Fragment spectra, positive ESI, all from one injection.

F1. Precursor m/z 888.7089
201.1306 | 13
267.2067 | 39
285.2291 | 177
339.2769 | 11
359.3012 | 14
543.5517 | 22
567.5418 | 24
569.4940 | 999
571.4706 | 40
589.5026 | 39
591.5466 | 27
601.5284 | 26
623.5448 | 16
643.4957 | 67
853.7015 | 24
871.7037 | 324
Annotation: Tentative composition C57H94NO6+. Confidence 0.81. Observed at 25.6 min.
Fragment ions: 569.4940: C38H65O3+; 643.4957: C40H67O6+; 871.7037: C57H93NO5+•

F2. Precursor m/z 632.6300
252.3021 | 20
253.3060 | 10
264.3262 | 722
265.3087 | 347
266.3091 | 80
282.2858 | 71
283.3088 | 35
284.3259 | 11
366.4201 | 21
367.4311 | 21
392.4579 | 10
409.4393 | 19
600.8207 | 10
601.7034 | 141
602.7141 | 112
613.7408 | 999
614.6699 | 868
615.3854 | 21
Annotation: Reads as inorganic or metal-containing ion. This scan alone may not settle the call. Confidence 0.78. Observed at 24.5 min.

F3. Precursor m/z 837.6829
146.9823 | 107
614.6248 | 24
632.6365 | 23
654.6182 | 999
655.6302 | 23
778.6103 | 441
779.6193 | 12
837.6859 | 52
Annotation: Likely the lipid SM 42:1;O2 (C47H95N2O6P, [M+Na]+). Confidence 0.83. Observed at 24.3 min.
Fragment ions: 146.9823: C2H5NaO4P+; 778.6103: C44H86NNaO6P+ (loss of C3H9N); 837.6859: C47H95N2NaO6P+ (precursor)

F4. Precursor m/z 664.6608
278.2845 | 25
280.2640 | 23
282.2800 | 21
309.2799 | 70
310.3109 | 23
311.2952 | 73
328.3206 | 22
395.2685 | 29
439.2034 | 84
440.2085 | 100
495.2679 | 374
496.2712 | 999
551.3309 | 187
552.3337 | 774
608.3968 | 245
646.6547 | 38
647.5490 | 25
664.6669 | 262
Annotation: Tentative composition C43H86NO3+. Much of the strong signal is not assigned to this ion. Observed at 25.6 min.

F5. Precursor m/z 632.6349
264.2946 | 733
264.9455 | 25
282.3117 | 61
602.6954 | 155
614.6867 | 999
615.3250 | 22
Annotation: Tentative composition C42H82NO2+. This scan alone may not settle the call. Much of the strong signal is not assigned to this ion. Observed at 25.3 min.

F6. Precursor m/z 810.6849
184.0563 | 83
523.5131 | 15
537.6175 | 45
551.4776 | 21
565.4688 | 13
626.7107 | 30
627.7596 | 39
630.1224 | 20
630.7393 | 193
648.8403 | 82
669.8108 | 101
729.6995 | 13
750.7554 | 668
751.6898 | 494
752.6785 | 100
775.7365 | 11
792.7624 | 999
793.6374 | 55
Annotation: Tentative composition C48H92NO8+. This scan alone may not settle the call. Much of the strong signal is not assigned to this ion. Observed at 23.7 min.

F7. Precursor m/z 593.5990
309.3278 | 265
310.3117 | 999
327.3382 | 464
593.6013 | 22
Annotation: Likely CCCCCCCCCCCCCCCCCC(=O)NCCNC(=O)CCCCCCCCCCCCCCCCC or a close isomer (C38H76N2O2, [M+H]+). Confidence 0.75. Observed at 23.9 min.
Fragment ions: 309.3278: C20H41N2+; 310.3117: C20H40NO+; 327.3382: C20H43N2O+; 593.6013: C38H77N2O2+ (precursor)
Ranked candidates for C38H76N2O2 [M+H]+: CCCCCCCCCCCCCCCCCC(=O)NCCNC(=O)CCCCCCCCCCCCCCCCC, p=75%; something else, p=25%

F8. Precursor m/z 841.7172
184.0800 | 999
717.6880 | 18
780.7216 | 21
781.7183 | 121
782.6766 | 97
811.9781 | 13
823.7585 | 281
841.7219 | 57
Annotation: Tentative composition C49H98N2O6P+. Observed at 24.1 min.

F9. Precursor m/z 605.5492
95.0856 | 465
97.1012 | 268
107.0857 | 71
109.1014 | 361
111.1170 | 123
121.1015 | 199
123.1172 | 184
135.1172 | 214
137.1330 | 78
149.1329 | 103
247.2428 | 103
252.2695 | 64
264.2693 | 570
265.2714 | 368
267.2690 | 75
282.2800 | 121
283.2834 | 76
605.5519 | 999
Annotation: Ion formula C39H73O4+; adduct and structure open. Confidence 0.96. Observed at 24.3 min.
Fragment ions: 95.0856: C7H11+; 97.1012: C7H13+; 107.0857: C8H11+; 109.1014: C8H13+; 111.1170: C8H15+; 121.1015: C9H13+; 123.1172: C9H15+; 135.1172: C10H15+; 137.1330: C10H17+; 149.1329: C11H17+; 247.2428: C18H31+; 267.2690: C18H35O+; 605.5519: C39H73O4+ (precursor)

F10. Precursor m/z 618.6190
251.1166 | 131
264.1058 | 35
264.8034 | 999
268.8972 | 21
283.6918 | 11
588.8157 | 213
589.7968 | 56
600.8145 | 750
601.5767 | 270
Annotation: Reads as inorganic or metal-containing ion. Confidence 0.65. Observed at 24.9 min.

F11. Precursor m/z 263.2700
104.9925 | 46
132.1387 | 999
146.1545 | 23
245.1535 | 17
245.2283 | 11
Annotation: Tentative composition C14H35N2O2+. Confidence 0.74. Observed at 24.9 min.
Fragment ions: 132.1387: C7H18NO+

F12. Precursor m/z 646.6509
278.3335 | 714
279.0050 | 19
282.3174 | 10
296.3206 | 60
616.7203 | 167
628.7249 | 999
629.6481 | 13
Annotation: Ion formula C43H84NO2+; adduct and structure open. This scan alone may not settle the call. Much of the strong signal is not assigned to this ion. Observed at 25.5 min.

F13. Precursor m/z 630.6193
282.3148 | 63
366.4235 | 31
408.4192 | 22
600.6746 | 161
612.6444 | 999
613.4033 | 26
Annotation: Reads as inorganic or metal-containing ion. This scan alone may not settle the call. Confidence 0.78. Observed at 24.4 min.

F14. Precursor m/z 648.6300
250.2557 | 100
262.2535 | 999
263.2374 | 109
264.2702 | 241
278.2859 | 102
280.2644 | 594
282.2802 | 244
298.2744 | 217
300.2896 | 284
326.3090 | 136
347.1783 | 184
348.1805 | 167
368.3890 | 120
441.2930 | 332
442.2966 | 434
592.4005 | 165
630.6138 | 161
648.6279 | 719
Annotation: A weak lead: Cer 42:2;O2, C42H81NO3, [M+H]+. Confidence 0.61. Observed at 24.6 min.
Fragment ions: 262.2535: C18H32N+; 263.2374: C18H31O+; 264.2702: C18H34N+; 278.2859: C19H36N+; 280.2644: C18H34NO+; 282.2802: C18H36NO+; 298.2744: C18H36NO2+; 300.2896: C18H38NO2+; 368.3890: C24H50NO+; 648.6279: C42H82NO3+ (precursor)

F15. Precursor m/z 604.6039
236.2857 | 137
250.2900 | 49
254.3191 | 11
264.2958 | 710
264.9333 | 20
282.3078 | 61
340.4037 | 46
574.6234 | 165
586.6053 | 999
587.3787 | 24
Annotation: Tentative composition C40H78NO2+. This scan alone may not settle the call. Much of the strong signal is not assigned to this ion. Observed at 24.5 min.

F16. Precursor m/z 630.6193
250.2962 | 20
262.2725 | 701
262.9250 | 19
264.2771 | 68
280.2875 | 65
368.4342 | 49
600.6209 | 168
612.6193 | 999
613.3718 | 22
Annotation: Tentative composition C42H80NO2+. This scan alone may not settle the call. Much of the strong signal is not assigned to this ion. Observed at 24.6 min.

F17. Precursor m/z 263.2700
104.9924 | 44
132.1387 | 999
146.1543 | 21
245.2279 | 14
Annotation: Tentative composition C14H35N2O2+. Confidence 0.74. Observed at 25.5 min.
Fragment ions: 132.1387: C7H18NO+

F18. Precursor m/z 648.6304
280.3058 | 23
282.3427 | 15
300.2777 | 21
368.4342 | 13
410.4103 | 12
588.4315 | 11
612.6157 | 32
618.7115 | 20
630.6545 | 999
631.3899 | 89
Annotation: Tentative composition C42H82NO3+. This scan alone may not settle the call. Much of the strong signal is not assigned to this ion. Observed at 24.4 min.

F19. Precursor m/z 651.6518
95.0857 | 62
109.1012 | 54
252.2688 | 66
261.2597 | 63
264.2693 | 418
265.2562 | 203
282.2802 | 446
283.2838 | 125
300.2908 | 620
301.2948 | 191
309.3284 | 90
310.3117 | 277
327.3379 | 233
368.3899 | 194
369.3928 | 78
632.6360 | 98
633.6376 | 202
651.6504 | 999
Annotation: Reads as inorganic or metal-containing ion. This scan alone may not settle the call. Confidence 0.78. Observed at 23.9 min.

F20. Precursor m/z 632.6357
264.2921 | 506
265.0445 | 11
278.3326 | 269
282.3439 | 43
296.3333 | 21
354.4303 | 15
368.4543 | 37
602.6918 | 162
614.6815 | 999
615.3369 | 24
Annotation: Ion formula C42H82NO2+; adduct and structure open. This scan alone may not settle the call. Much of the strong signal is not assigned to this ion. Observed at 25.2 min.

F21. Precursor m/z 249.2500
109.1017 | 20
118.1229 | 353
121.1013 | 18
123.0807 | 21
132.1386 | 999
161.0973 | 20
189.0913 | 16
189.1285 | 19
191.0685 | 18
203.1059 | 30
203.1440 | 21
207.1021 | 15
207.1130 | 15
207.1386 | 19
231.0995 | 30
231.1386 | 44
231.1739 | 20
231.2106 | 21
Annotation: Not annotated. Observed at 25.5 min.

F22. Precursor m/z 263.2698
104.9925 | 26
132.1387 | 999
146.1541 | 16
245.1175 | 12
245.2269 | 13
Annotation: Tentative composition C14H35N2O2+. Confidence 0.74. Observed at 25.6 min.
Fragment ions: 132.1387: C7H18NO+

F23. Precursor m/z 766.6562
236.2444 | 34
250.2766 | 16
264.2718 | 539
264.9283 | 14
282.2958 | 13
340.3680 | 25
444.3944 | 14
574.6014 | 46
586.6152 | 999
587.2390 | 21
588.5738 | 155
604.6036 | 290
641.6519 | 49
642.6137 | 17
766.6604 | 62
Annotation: Ion formula C46H88NO7+; adduct and structure open. This scan alone may not settle the call. Observed at 23.5 min.

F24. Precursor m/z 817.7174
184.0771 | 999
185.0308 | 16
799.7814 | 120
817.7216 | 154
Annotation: Likely the lipid SM 42:0;O2 (C47H97N2O6P, [M+H]+). Confidence 0.87. Observed at 24.5 min.
Fragment ions: 184.0771: C12H10NO+; 817.7216: C47H98N2O6P+ (precursor)

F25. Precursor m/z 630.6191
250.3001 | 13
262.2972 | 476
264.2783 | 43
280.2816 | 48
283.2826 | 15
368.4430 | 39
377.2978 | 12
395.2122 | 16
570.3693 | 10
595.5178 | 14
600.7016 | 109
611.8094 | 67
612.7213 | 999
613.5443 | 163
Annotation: Reads as inorganic or metal-containing ion. Confidence 0.80. Observed at 24.8 min.

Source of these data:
Sample origin: Homo sapiens
MS platform: LTQ Velos ETD
Method: LC-MS/MS lipidomics, positive mode
Material: blood plasma
Dataset: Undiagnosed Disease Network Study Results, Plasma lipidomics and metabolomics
